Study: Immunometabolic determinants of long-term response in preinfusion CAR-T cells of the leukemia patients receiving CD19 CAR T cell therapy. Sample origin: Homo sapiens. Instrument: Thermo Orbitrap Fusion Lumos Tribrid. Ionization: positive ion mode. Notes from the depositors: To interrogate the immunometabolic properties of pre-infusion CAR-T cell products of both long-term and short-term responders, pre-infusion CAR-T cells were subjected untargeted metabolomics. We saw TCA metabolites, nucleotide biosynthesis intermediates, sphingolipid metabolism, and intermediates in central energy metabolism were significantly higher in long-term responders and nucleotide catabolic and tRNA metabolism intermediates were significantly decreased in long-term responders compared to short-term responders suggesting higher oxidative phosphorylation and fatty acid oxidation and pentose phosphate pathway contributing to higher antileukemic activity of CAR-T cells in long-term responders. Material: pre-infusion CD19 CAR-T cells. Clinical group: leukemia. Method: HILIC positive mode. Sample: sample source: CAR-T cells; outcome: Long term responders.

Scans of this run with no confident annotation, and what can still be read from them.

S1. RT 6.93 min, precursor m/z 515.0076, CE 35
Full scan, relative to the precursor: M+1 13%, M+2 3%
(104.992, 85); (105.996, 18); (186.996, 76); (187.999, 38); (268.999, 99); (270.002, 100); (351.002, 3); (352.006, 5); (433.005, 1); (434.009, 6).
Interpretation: Likely salt cluster ion: C12H18O12Na7+.

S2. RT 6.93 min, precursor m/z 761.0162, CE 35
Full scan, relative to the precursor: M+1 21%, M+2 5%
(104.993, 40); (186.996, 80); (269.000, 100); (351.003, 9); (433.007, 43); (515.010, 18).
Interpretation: Likely salt cluster ion: C18H27O18Na10+.

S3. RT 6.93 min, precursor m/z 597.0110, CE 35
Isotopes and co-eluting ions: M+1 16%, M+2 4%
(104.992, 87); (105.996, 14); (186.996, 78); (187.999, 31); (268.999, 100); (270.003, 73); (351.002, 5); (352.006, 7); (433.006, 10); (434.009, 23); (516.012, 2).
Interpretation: Likely salt cluster ion: C14H21O14Na8+.

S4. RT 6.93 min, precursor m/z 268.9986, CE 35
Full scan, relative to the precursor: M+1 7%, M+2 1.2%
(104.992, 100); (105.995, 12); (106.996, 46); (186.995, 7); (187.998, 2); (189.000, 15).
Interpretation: Likely salt cluster ion: C6H9O6Na4+.

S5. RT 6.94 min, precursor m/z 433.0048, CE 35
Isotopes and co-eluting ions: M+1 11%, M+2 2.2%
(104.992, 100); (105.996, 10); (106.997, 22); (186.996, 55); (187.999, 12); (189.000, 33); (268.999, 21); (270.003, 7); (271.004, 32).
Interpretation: Likely salt cluster ion: C10H15O10Na6+.

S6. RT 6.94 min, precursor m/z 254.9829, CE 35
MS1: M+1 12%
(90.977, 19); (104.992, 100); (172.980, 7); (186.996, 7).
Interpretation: Likely salt cluster ion: C5H7O6Na4+.

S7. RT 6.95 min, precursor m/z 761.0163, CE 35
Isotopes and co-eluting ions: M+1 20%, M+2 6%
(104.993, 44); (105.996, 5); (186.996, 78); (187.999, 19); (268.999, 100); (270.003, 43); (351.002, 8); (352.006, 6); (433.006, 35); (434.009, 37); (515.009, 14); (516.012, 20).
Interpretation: Likely salt cluster ion: C18H27O18Na10+.

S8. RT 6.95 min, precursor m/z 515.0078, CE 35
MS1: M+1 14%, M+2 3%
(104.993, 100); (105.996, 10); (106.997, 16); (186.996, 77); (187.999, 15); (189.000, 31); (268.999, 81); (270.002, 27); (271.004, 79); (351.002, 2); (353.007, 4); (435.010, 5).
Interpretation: Likely salt cluster ion: C12H18O12Na7+.

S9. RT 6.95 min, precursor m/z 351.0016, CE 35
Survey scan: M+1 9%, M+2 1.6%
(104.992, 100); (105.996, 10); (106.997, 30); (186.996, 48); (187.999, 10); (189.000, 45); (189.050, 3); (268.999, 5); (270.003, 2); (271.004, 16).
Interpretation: Likely salt cluster ion: C8H12O8Na5+.

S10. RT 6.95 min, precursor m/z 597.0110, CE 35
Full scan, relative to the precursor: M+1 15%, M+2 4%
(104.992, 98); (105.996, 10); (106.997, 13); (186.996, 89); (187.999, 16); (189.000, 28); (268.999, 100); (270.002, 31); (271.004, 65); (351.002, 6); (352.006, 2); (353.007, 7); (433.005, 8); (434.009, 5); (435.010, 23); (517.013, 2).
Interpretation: Likely salt cluster ion: C14H21O14Na8+.

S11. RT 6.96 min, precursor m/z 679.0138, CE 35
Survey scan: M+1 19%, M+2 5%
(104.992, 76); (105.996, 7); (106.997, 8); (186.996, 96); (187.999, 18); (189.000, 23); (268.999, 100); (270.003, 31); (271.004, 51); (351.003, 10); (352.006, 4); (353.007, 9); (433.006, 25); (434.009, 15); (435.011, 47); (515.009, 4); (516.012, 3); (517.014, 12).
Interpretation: Candidate ion formulas, none certain: C21H21N4O16P2S+ (97% of fragment height).

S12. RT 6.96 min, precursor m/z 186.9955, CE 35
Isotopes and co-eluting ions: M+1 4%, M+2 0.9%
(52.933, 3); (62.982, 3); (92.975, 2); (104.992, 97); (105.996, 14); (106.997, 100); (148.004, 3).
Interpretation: Likely salt cluster ion: C4H6O4Na3+. This scan alone may not settle the call.

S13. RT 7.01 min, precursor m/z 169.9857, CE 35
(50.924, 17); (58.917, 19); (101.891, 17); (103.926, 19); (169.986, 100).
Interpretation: Reads as inorganic or metal-containing ion. The spectrum may be mixed.

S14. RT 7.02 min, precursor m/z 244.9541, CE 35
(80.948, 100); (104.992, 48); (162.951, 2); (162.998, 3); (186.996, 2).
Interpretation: Reads as inorganic or metal-containing ion.

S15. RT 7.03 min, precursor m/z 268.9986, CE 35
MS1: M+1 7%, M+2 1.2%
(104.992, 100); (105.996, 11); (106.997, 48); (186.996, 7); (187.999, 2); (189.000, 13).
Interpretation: Likely salt cluster ion: C6H9O6Na4+.
